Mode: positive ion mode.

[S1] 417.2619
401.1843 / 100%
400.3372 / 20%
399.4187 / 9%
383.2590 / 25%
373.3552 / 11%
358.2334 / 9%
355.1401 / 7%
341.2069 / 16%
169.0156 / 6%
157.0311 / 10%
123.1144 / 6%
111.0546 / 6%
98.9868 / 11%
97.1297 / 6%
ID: Best ion formula, uncertain: C18H42O8P+. Another ion of the same compound would help confirm this. Some main peaks are unassigned, so the spectrum may be mixed. RT 393 s.

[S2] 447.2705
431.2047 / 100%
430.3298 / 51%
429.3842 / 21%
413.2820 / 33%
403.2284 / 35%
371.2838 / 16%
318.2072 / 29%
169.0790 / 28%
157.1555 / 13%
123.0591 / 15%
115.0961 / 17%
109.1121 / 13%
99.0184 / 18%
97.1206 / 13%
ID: Mass differences fit H2S to 413.2820. Low-mass fragments fit 99.0184 C3H3N2O2+. RT 645 s.

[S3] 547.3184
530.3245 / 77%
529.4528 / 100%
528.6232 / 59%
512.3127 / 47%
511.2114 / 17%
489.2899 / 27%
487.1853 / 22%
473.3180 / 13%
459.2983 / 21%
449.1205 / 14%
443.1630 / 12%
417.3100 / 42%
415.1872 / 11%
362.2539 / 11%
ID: Mass differences fit C2H2O3 to 473.3180. RT 86 s.

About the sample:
Instrument: LTQ Velos ETD
Method: LC-MS/MS lipidomics, positive mode
Run type: blank
Title: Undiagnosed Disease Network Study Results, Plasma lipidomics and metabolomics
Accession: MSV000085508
